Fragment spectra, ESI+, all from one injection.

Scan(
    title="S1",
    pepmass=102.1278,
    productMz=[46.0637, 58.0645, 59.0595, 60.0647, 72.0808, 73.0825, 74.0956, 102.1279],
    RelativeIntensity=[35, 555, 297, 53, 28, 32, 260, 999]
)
Precursor loses C2H4 to 74.0956. [M+H]+ of C6H15N, probably Triethylamine, CCN(CC)CC. Class: Organonitrogen compounds. This scan alone may not settle the call. Estimated probability 0.76. Elutes at 23.8 min.
Possible structures for C6H15N [M+H]+ (probability): Triethylamine, CCN(CC)CC: 76%; something else: 24%

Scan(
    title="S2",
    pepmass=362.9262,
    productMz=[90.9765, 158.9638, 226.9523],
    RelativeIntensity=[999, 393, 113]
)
Probably not a sample metabolite as such: salt cluster ion, C5H5O10Na6+. Estimated probability 0.94. Elutes at 23.7 min.

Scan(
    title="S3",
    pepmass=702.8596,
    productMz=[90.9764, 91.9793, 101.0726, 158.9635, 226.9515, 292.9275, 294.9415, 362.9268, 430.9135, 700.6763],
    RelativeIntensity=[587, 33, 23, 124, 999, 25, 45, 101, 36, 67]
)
Probably not a sample metabolite as such: salt cluster ion, C7H14O21P2Na9+. This scan alone may not settle the call. Estimated probability 0.77. Elutes at 23.8 min.

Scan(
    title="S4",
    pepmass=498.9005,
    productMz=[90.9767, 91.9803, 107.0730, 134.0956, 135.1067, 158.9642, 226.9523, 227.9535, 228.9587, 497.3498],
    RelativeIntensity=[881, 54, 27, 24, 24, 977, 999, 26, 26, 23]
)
Probably not a sample metabolite as such: salt cluster ion, C7H3O10F6Na6+. Estimated probability 0.96. Elutes at 23.8 min.

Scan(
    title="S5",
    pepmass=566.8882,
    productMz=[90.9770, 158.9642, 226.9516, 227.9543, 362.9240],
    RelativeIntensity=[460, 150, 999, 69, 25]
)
Reads as inorganic or metal-containing ion. Estimated probability 0.80. Elutes at 23.8 min.

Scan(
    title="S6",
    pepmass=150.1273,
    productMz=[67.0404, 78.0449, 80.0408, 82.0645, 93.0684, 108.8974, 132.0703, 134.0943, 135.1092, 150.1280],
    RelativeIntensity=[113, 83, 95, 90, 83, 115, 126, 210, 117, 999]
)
Precursor loses C5H8 to 82.0645. Composition C10H16N+; not identified further. This scan alone may not settle the call. Elutes at 23.8 min.

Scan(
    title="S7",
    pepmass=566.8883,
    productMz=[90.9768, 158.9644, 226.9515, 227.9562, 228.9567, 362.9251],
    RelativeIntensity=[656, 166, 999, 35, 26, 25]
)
Reads as inorganic or metal-containing ion. Estimated probability 0.80. Elutes at 23.9 min.

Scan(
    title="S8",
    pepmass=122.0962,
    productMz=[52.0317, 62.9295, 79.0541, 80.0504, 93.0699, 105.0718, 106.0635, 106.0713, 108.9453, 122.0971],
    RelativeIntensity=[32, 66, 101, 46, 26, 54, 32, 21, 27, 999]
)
Precursor loses C3H6 to 80.0504. Ion C8H12N+, likely [M+H]+ of C8H11N; structure open. Elutes at 23.7 min.

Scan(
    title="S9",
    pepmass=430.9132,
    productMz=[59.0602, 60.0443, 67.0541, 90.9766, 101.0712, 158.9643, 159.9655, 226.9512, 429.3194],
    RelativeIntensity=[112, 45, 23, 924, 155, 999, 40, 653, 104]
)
Probably not a sample metabolite as such: salt cluster ion, C6H6O12Na7+. Estimated probability 0.84. Elutes at 23.7 min.

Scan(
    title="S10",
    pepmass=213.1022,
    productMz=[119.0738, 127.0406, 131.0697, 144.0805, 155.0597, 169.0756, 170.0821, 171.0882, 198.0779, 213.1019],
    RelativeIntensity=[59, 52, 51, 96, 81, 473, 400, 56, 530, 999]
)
Composition C13H13N2O+; not identified further. This scan alone may not settle the call. Elutes at 23.7 min.

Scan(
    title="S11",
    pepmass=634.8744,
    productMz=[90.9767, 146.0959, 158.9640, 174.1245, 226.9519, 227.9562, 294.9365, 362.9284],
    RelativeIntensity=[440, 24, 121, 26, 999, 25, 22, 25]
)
Reads as inorganic or metal-containing ion. Estimated probability 0.80. Elutes at 23.6 min.

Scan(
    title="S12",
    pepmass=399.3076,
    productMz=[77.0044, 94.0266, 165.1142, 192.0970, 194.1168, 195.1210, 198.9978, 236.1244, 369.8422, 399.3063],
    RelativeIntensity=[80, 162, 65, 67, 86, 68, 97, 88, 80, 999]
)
No confident formula. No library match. Elutes at 23.8 min.

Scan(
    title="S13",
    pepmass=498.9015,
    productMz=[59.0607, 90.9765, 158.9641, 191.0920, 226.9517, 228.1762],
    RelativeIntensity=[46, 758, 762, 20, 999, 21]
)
Probably not a sample metabolite as such: salt cluster ion, C7H3O10F6Na6+. Estimated probability 0.96. Elutes at 23.8 min.

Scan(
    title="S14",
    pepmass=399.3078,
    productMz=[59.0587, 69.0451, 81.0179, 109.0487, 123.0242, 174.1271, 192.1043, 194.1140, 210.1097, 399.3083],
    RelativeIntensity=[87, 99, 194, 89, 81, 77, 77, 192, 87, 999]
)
Low-mass fragments fit 174.1271 C12H16N+, 69.0451 C3H5N2+. No confident formula. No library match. Elutes at 23.7 min.

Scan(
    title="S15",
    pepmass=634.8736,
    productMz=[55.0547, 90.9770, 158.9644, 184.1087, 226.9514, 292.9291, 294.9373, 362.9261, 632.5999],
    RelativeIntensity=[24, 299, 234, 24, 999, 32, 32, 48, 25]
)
Reads as inorganic or metal-containing ion. Estimated probability 0.80. Elutes at 23.8 min.

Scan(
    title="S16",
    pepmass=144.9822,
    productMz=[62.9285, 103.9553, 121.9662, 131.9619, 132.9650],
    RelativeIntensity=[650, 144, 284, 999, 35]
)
Reads as inorganic or metal-containing ion. Estimated probability 0.80. Elutes at 23.8 min.

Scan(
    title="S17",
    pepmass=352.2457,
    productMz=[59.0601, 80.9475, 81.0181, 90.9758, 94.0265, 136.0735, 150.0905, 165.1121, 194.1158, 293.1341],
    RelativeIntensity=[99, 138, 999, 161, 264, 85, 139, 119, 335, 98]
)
Ion C18H35NNaO4+, likely [M+Na]+ of C18H35NO4; structure open. Estimated probability 0.72. Elutes at 23.8 min.
Possible structures for C18H35NO4 [M+Na]+ (probability): CCCCCCCCC1OOC(CCCCCCCC(N)=O)O1 (in silico): 19%; something else: 81%

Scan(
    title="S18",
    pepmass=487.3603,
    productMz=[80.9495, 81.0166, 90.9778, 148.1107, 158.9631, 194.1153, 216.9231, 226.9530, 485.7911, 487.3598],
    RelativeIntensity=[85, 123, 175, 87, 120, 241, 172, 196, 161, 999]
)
No confident formula. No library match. Elutes at 23.8 min.

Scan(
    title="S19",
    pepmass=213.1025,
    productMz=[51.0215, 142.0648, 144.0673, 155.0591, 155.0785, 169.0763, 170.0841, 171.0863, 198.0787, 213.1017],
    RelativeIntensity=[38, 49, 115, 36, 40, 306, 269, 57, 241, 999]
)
Ion C13H13N2O+, likely [M+H]+ of C13H12N2O; structure open. This scan alone may not settle the call. Estimated probability 0.85. Elutes at 23.7 min.
Possible structures for C13H12N2O [M+H]+ (probability): Harmine, COc1ccc2c(c1)[nH]c1c(C)nccc12: 32%; 6-Methoxyharman, COc1ccc2[nH]c3c(C)nccc3c2c1: 14%; 7-methoxy-1-methyl-2H-pyrido[3,4-b]indole, COc1ccc2c3cc[nH]c(C)c-3nc2c1: 4%; something else: 50%

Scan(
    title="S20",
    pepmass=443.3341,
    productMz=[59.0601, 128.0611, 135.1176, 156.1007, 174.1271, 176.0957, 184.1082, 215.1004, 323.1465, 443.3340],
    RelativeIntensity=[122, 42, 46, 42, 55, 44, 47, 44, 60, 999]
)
Low-mass fragments fit 135.1176 C10H15+, 59.0601 C2H7N2+. No confident formula. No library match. Elutes at 23.7 min.

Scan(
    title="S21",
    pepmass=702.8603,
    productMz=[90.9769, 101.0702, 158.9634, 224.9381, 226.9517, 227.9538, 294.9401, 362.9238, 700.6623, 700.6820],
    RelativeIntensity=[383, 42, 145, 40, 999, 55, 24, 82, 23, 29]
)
Probably not a sample metabolite as such: salt cluster ion, C7H14O21P2Na9+. This scan alone may not settle the call. Estimated probability 0.71. Elutes at 23.8 min.

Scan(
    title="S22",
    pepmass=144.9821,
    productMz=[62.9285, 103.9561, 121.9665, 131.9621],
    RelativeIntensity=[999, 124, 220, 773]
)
Reads as inorganic or metal-containing ion. Estimated probability 0.80. Elutes at 23.8 min.

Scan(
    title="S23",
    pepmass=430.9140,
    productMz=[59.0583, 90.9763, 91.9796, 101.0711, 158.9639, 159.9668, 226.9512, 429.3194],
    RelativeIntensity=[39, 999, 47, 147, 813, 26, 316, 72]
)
Probably not a sample metabolite as such: salt cluster ion, C6H6O12Na7+. Estimated probability 0.84. Elutes at 23.7 min.

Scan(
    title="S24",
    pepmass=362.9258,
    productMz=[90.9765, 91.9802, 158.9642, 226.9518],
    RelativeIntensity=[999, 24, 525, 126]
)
Probably not a sample metabolite as such: salt cluster ion, C5H5O10Na6+. Estimated probability 0.94. Elutes at 23.8 min.

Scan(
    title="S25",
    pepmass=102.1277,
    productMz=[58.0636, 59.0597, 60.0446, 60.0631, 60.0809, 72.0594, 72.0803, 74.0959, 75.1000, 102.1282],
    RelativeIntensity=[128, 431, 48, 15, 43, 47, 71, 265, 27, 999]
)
Precursor loses C2H4 to 74.0959. Composition C6H16N+; not identified further. Elutes at 23.8 min.

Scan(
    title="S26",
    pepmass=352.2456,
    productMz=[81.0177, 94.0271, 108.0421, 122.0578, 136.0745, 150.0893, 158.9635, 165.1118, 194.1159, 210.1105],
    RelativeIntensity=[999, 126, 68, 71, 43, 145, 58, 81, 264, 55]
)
Ion C18H35NNaO4+, likely [M+Na]+ of C18H35NO4; structure open. Estimated probability 0.75. Elutes at 23.8 min.
Possible structures for C18H35NO4 [M+Na]+ (probability): CCCCCCCCC1OOC(CCCCCCCC(N)=O)O1 (in silico): 19%; something else: 81%

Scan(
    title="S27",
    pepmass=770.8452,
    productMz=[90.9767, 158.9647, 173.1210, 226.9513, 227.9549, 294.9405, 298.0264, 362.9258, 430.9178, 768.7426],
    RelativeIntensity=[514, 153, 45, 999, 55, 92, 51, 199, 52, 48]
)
Probably not a sample metabolite as such: salt cluster ion, C8H15O23P2Na10+. Estimated probability 0.74. Elutes at 23.8 min.

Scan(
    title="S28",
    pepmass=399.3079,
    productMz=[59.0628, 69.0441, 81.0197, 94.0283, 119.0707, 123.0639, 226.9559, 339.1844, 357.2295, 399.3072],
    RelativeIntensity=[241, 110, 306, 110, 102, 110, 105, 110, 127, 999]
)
Low-mass fragments fit 119.0707 C5H11O3+, 69.0441 C3H5N2+. No confident formula. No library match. Elutes at 23.8 min.

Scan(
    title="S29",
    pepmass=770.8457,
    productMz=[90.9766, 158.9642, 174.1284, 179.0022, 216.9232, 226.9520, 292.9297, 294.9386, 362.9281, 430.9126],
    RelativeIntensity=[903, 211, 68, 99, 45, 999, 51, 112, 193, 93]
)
Probably not a sample metabolite as such: salt cluster ion, C8H15O23P2Na10+. Estimated probability 0.74. Elutes at 23.6 min.

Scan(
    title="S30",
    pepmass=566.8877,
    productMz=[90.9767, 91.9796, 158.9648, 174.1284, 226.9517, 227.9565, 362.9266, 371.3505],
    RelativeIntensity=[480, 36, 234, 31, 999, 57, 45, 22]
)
Reads as inorganic or metal-containing ion. Estimated probability 0.80. Elutes at 23.9 min.

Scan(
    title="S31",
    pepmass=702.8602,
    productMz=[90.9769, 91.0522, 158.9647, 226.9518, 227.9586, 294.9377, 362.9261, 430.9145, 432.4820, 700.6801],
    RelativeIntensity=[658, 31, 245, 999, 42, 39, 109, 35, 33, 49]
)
Probably not a sample metabolite as such: salt cluster ion, C7H14O21P2Na9+. This scan alone may not settle the call. Estimated probability 0.72. Elutes at 23.8 min.

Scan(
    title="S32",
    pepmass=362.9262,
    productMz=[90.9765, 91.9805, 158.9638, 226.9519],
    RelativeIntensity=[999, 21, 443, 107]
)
Probably not a sample metabolite as such: salt cluster ion, C5H5O10Na6+. Estimated probability 0.94. Elutes at 23.7 min.

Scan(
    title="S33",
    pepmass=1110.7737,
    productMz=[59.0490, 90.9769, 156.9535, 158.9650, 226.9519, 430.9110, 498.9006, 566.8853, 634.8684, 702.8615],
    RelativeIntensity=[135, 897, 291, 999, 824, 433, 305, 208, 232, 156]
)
Low-mass fragments fit 59.0490 C3H7O+. No confident formula. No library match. Elutes at 23.7 min.

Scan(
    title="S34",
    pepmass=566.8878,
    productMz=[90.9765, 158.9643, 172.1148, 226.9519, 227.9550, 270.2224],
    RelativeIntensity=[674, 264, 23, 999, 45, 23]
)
Reads as inorganic or metal-containing ion. Estimated probability 0.80. Elutes at 23.6 min.

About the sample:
Organism: Pseudomonas aeruginosa
Instrument: timsTOF Pro
Method: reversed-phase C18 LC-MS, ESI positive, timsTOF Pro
Material: bacterial cell pellet
Medium: LB medium
Extract: methanol
Strain: isolate ZG8038581181
Time: grown to OD600 about 2
Dataset: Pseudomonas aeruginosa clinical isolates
